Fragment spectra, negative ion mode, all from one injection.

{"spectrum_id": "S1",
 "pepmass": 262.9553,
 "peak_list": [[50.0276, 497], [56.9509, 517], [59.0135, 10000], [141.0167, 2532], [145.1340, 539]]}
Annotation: Likely salt cluster ion: C4H4O6ClF3Na-. Estimated probability 0.97. tR 482 s. CE 35.

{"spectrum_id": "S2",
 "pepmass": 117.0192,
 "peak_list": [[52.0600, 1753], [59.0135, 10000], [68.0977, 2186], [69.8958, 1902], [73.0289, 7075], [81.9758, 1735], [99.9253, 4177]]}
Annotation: The ion is C4H5O4-. A better scan would help confirm this. Estimated probability 0.97. The spectrum may be mixed. tR 481 s. CE 35.
Assigned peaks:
59.0135 C2H3O2-
73.0289 C3H5O2-

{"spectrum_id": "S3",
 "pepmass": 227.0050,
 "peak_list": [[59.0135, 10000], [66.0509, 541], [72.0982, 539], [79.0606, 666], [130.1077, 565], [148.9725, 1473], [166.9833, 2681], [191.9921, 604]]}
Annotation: Ranked ion formulas (unconfirmed): C6H11O5S2- 0.09. The spectrum may be mixed. tR 481 s. CE 35.

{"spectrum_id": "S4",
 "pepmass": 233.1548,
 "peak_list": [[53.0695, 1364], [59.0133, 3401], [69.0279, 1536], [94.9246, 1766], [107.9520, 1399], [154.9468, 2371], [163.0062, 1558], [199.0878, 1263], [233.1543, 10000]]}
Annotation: Best ion formula, uncertain: C15H21O2-. tR 484 s. CE 35.

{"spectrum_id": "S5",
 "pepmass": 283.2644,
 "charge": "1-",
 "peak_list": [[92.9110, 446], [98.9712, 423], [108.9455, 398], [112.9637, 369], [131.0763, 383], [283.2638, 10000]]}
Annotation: Best ion formula, uncertain: C18H35O2-. tR 482 s. CE 35.

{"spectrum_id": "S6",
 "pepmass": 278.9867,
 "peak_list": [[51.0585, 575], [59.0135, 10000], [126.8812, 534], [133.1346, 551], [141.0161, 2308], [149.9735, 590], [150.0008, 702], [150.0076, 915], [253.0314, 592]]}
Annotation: Likely salt cluster ion: C4H10O9PNa2-. Estimated probability 0.97. The spectrum may be mixed. tR 481 s. CE 35.

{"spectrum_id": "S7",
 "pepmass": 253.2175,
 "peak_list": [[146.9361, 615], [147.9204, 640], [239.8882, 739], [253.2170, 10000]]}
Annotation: Best ion formula, uncertain: C16H29O2-. tR 484 s. CE 35.

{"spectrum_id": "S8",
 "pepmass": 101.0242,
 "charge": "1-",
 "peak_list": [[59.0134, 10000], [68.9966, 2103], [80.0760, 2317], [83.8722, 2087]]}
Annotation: Likely formula C4H6O3 ([M-H]-, ion C4H5O3-). A better scan would help confirm this. Estimated probability 0.91. tR 481 s. CE 35.
Assigned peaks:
59.0134 C2H3O2-
Candidates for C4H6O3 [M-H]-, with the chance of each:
Acetic anhydride, CC(=O)OC(C)=O: 18%
3,4-dihydroxybut-3-en-2-one, CC(=O)C(O)=CO: 15%
Methyl pyruvate, COC(=O)C(C)=O: 3%
other: 64%

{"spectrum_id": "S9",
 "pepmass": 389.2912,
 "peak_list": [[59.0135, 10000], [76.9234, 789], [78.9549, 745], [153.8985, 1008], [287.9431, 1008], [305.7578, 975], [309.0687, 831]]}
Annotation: Best ion formula, uncertain: C21H41O6-. Estimated probability 0.70. tR 483 s. CE 35.
Assigned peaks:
59.0135 C2H3O2-

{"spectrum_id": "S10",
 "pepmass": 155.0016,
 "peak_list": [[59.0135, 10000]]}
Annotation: Best ion formula, uncertain: C3H7O5S-. This spectrum alone may not be enough to confirm it. Estimated probability 0.80. tR 484 s. CE 35.
Assigned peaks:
59.0135 C2H3O2-
Candidates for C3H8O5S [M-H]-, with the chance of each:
LLQ, O=S(=O)(O)CC(O)CO: 45%
2,2-dihydroxypropane-1-sulfonic acid, CC(O)(O)CS(=O)(=O)O: 3%
other: 52%

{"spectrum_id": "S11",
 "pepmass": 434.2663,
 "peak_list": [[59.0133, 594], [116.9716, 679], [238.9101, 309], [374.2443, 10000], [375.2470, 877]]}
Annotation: Precursor loses C2H4O2 to 374.2443. Ranked ion formulas (unconfirmed): C23H36N3O5- 0.40. tR 484 s. CE 35.

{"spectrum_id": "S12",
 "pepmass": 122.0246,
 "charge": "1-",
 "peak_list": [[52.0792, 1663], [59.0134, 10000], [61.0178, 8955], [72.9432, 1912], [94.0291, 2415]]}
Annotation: Best ion formula, uncertain: C6H4NO2-. tR 484 s. CE 35.

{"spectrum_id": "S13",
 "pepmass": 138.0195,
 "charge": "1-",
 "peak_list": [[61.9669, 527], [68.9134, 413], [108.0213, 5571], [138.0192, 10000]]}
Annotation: Likely formula C6H5NO3 ([M-H]-, ion C6H4NO3-). tR 484 s. CE 35.

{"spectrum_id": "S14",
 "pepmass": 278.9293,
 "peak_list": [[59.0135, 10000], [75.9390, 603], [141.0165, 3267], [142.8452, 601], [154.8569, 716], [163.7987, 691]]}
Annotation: Likely salt cluster ion: C4H6O8ClNaK-. Estimated probability 0.97. The spectrum may be mixed. tR 483 s. CE 35.

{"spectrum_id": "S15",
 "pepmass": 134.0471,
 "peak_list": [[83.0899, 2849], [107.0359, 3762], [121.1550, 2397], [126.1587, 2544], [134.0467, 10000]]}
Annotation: Best ion formula, uncertain: C5H4N5-. tR 484 s. CE 35.

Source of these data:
Organism or sample type: Vibrio cholerae
Acquired on: Thermo Fusion Orbitrap
Material: bacterial cells
Strain: N16961 background
Method: hilic neg
Sample: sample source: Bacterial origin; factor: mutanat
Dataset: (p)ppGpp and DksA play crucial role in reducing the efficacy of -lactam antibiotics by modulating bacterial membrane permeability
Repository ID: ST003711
